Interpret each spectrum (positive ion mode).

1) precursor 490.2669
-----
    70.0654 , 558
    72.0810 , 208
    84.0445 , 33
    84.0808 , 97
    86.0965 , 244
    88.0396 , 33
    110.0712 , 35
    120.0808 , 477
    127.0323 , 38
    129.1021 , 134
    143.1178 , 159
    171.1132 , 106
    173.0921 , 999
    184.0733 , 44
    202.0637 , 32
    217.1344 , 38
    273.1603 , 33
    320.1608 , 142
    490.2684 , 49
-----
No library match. Formula: undetermined. Small ions: 173.0921 C7H13N2O3+, 120.0808 C8H10N+, 70.0654 C4H8N+. It comes off at 2.7 min.

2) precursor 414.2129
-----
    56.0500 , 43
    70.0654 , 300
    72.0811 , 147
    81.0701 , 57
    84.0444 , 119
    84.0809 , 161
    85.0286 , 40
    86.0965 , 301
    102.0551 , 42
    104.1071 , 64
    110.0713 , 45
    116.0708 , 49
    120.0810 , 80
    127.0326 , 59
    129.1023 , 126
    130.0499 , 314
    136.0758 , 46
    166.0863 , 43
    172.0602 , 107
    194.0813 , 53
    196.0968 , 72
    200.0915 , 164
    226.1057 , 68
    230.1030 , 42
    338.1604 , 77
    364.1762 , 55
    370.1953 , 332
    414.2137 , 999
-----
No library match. Formula: undetermined. Small ions: 130.0499 C5H8NO3+, 86.0965 C5H12N+, 70.0654 C4H8N+. It comes off at 2.9 min.

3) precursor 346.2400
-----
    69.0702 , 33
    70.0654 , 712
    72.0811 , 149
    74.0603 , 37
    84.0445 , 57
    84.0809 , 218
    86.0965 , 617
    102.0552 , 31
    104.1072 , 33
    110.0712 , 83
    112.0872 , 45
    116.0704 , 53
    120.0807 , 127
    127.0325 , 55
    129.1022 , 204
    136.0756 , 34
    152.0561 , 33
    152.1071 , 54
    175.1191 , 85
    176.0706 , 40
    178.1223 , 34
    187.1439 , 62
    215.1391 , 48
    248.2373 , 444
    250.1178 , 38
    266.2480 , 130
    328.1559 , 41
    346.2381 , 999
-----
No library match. Tentative formulas, best first: C18H36NO3S+ (67% of fragment height). Small ions: 86.0965 C5H12N+, 84.0809 C5H10N+, 70.0654 C4H8N+. It comes off at 2.8 min.

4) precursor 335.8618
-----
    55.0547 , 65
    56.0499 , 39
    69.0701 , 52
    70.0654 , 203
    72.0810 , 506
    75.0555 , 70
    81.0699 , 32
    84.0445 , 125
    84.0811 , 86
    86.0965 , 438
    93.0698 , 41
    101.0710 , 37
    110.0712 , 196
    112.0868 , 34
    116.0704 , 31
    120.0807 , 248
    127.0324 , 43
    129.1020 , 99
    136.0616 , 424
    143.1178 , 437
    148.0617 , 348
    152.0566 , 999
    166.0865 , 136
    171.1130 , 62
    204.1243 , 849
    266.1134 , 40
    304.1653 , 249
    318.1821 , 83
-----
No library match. Formula: undetermined. Small ions: 120.0807 C8H10N+, 86.0965 C5H12N+, 72.0810 C4H10N+. It comes off at 3.0 min.

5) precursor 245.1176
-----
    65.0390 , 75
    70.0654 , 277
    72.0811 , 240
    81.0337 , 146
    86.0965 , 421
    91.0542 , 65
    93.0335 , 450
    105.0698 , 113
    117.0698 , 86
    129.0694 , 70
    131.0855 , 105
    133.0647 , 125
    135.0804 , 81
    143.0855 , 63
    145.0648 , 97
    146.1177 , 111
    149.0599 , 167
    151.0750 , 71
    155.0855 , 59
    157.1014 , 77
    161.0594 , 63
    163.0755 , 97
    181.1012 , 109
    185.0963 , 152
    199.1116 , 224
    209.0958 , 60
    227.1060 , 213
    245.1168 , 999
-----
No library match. Formula: undetermined. Mass differences fit H2O to 227.1060, CH2O2 to 199.1116, C2H4O2 to 185.0963, CH2O2 + H2O to 181.1012. Small ions: 93.0335 C6H5O+, 86.0965 C5H12N+, 70.0654 C4H8N+. It comes off at 2.8 min.

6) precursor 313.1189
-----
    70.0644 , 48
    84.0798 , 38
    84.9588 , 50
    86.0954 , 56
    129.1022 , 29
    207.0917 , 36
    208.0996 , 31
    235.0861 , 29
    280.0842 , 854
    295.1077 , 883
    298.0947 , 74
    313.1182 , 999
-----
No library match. Tentative formulas, best first: C17H17N2O4+ (78% of fragment height). Top candidate: [M+H]+ of C17H16N2O4. Under C17H17N2O4+: fragment formulas: 295.1077 C17H15N2O3+, 207.0917 C14H11N2+, 84.0798 C5H10N+, 70.0644 C4H8N+. Mass differences fit H2O to 295.1077. It comes off at 2.6 min.

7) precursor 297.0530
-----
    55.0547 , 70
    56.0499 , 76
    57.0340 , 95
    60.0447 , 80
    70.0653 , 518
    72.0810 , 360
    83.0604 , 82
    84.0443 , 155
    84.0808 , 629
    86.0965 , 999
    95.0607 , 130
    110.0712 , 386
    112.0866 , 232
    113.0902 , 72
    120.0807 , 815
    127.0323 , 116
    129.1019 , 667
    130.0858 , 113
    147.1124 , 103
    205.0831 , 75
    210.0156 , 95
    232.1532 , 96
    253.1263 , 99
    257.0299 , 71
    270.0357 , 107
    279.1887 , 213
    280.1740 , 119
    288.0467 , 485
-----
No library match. Formula: undetermined. Small ions: 120.0807 C8H10N+, 86.0965 C5H12N+, 84.0808 C5H10N+. It comes off at 2.4 min.

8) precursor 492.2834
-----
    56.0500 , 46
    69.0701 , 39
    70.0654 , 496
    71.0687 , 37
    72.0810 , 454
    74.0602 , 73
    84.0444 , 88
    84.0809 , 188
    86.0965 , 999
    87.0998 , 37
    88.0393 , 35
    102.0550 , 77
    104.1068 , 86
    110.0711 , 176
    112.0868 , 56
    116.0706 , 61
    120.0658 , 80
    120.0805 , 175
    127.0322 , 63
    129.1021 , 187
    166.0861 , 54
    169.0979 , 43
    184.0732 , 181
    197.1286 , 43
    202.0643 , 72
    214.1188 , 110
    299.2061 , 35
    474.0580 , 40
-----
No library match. Formula: undetermined. Small ions: 86.0965 C5H12N+, 72.0810 C4H10N+, 70.0654 C4H8N+. It comes off at 3.2 min.

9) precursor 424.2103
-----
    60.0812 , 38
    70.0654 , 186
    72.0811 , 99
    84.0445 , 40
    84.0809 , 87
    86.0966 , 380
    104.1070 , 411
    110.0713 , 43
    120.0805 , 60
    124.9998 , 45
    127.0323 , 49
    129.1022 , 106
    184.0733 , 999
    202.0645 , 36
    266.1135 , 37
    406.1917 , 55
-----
C18H35NO8P+; most likely C18H34NO8P as [M+H]+. No structure assigned. Class: Glycerophospholipids. It comes off at 2.6 min.

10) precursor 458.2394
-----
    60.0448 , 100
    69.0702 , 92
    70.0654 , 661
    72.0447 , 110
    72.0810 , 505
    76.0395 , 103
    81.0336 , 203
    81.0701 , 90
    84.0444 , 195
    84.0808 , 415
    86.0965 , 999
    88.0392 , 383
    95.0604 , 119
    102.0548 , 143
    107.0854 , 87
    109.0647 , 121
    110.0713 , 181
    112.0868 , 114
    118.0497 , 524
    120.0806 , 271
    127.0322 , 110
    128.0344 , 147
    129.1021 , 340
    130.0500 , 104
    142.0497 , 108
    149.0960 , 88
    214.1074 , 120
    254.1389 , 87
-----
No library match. Tentative formulas, best first: C23H32N5O5+ (97% of fragment height). Small ions: 118.0497 C4H8NO3+, 86.0965 C5H12N+, 70.0654 C4H8N+. It comes off at 3.2 min.

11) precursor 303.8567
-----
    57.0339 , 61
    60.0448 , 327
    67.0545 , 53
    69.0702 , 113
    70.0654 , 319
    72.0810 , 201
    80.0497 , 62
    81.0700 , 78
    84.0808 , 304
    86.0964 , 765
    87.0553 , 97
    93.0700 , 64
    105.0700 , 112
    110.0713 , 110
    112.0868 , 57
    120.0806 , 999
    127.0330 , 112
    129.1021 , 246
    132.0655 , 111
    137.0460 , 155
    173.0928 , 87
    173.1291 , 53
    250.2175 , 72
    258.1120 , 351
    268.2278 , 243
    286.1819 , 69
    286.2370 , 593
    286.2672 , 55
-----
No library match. Formula: undetermined. Small ions: 86.0964 C5H12N+, 70.0654 C4H8N+, 60.0448 C2H6NO+. It comes off at 3.2 min.

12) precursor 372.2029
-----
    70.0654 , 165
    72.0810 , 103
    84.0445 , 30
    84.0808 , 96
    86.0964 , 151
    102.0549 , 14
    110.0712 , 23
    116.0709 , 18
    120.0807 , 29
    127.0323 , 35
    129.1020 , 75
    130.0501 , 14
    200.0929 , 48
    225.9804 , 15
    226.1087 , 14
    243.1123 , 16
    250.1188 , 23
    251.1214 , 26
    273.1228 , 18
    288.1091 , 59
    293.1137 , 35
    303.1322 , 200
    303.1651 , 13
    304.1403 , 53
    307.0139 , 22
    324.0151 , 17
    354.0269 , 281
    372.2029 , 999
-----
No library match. Formula: undetermined. Mass differences fit C5H8 to 304.1403. Small ions: 86.0964 C5H12N+, 72.0810 C4H10N+, 70.0654 C4H8N+. It comes off at 2.4 min.

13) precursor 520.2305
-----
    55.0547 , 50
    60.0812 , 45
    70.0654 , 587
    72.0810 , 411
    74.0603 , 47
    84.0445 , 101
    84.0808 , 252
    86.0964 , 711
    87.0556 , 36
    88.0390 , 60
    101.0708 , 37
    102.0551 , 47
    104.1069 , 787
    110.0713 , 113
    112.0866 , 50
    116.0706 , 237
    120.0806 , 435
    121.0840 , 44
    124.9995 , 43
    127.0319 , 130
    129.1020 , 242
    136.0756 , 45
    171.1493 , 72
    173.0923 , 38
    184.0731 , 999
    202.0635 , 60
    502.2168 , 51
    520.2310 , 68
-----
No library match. Tentative formulas, best first: C22H38N3O9S+ (98% of fragment height); C26H38N3O4S2+ (100% of fragment height). Small ions: 104.1069 C5H14NO+, 86.0964 C5H12N+, 70.0654 C4H8N+. It comes off at 3.1 min.

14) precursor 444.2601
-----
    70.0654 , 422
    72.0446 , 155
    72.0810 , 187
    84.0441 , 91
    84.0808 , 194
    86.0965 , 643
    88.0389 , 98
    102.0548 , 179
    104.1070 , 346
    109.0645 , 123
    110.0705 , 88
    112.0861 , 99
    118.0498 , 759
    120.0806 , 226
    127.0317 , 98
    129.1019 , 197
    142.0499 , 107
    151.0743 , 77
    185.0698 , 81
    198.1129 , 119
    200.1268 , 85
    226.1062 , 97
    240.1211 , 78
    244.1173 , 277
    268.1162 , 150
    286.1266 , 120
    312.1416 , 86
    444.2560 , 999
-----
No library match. Tentative formulas, best first: C23H34N5O4+ (93% of fragment height). Small ions: 118.0498 C4H8NO3+, 86.0965 C5H12N+, 70.0654 C4H8N+. It comes off at 3.3 min.

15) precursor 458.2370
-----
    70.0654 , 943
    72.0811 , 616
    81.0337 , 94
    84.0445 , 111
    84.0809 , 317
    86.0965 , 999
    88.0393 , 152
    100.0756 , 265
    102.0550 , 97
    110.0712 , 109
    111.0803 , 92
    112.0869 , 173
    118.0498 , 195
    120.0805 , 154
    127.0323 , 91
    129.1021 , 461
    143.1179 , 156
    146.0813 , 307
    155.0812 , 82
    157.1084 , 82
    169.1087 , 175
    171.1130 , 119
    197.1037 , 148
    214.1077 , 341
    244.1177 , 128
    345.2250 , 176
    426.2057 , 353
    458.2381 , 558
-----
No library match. Formula: undetermined. Small ions: 86.0965 C5H12N+, 72.0811 C4H10N+, 70.0654 C4H8N+. It comes off at 2.7 min.

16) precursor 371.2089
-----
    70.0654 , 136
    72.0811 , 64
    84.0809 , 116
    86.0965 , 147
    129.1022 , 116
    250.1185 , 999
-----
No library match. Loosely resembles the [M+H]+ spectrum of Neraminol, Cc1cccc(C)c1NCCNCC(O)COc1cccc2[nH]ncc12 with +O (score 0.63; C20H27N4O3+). Formula: undetermined. Small ions: 129.1022 C6H13N2O+, 86.0965 C5H12N+, 70.0654 C4H8N+. It comes off at 2.5 min.

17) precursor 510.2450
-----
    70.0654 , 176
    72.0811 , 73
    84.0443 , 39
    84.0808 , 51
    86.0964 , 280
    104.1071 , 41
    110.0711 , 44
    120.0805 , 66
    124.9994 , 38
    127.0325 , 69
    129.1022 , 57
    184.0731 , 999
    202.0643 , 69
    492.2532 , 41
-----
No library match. Formula: undetermined. Small ions: 86.0964 C5H12N+, 72.0811 C4H10N+, 70.0654 C4H8N+. It comes off at 3.3 min.

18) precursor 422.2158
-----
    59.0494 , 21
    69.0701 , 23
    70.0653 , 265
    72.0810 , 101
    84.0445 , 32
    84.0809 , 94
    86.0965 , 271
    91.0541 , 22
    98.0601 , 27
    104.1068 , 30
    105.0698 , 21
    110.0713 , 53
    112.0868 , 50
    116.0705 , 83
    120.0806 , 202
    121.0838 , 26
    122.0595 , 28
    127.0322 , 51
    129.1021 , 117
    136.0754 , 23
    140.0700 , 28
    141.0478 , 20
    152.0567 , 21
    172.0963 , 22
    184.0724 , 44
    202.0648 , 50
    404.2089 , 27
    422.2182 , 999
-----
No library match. Tentative formulas, best first: C21H29N5NaO3+ (92% of fragment height). Small ions: 120.0806 C8H10N+, 86.0965 C5H12N+, 70.0653 C4H8N+. It comes off at 3.2 min.

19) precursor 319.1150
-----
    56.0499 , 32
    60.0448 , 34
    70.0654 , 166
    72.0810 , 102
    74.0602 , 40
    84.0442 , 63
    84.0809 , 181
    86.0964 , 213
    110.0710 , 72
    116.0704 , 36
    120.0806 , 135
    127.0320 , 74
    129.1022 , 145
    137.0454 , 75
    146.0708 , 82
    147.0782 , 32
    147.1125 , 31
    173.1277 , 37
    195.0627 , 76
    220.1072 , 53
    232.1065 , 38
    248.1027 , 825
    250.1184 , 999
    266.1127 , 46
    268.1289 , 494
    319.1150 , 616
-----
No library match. Formula: undetermined. Small ions: 86.0964 C5H12N+, 84.0809 C5H10N+, 70.0654 C4H8N+. It comes off at 2.4 min.

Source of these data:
Source given for the study: environmental samples
Acquired on: Q Exactive
Method: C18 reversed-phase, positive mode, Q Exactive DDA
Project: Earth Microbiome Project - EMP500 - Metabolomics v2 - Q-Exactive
